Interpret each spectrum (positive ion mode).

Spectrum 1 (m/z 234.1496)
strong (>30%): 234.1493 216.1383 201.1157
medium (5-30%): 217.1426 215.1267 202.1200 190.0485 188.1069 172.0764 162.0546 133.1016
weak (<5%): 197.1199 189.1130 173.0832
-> Composition C14H20NO2+; not identified further. A better scan would help confirm this. Confidence 0.98. Retention 3.3 min.
Peak formulas, by exact mass: 133.1016 C10H13+; 162.0546 C9H8NO2+; 188.1069 C12H14NO+; 216.1383 C14H18NO+; 234.1493 C14H20NO2+ precursor

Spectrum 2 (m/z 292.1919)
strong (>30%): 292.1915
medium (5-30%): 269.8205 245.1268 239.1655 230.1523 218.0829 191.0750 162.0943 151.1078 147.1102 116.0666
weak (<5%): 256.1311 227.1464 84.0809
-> Tentative composition C17H26NO3+. Retention 3.3 min.

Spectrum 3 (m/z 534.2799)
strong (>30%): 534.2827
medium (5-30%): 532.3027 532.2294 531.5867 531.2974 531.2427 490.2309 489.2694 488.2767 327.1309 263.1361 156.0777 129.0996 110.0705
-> Small ions: 110.0705 C5H8N3+. Possible markers: 110.0705 (histidine immonium). Retention 3.3 min.

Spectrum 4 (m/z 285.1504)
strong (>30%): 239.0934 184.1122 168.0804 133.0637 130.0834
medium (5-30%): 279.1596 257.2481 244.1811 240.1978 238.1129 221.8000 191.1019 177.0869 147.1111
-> Tentative composition C18H21O3+. A better scan would help confirm this. Retention 3.3 min.

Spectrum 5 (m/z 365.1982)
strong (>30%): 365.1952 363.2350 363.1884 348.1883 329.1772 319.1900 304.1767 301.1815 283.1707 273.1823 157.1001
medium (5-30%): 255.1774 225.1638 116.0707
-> Tentative composition C20H29O6+. A better scan would help confirm this. Retention 3.3 min.

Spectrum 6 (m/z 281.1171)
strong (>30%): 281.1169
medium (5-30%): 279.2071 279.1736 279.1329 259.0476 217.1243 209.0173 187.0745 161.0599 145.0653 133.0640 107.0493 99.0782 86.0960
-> Small ions: 107.0493 C7H7O+, 86.0960 C5H12N+. Possible markers: 86.0960 (leucine or isoleucine immonium). Retention 3.3 min.

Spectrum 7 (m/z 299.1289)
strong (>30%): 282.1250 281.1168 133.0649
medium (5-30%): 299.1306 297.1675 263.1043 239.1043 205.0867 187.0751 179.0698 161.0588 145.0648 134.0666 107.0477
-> [M+H]+ of C18H18O4; best candidate, uncertain: Enterolactone, O=C1OCC(Cc2cccc(O)c2)C1Cc1cccc(O)c1. Confidence 0.56. Retention 3.3 min.
Possible structures for C18H18O4 [M+H]+ (probability): Enterolactone, O=C1OCC(Cc2cccc(O)c2)C1Cc1cccc(O)c1 (56%); O=C(O)CCc1ccc2c(c1)CCC(c1ccc(O)cc1)O2 (in silico) (3%); other (41%)
Peak formulas, by exact mass: 133.0649 C9H9O+; 145.0648 C10H9O+; 161.0588 C10H9O2+; 179.0698 C10H11O3+; 187.0751 C12H11O2+; 281.1168 C18H17O3+; 282.1250 C18H18O3+•; 299.1306 C18H19O4+ precursor

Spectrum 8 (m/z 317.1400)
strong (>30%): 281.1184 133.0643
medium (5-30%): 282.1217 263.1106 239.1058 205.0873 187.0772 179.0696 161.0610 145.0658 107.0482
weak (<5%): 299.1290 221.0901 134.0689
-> Composition C18H21O5+; not identified further. A better scan would help confirm this. Retention 3.3 min.

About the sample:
Organism or sample type: Mus musculus
Acquired on: maXis
Study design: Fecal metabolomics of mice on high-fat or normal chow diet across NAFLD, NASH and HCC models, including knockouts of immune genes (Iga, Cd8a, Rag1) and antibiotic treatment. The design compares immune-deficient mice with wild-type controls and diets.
Antibiotics: none
Extract: ethanol-water (9:1)
Strain: C57Bl/6
Method: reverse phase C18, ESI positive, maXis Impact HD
Material: feces
Time: 6 months
Treatment: normal chow diet
Genotype: Iga knockout
Health: no IgA
Title: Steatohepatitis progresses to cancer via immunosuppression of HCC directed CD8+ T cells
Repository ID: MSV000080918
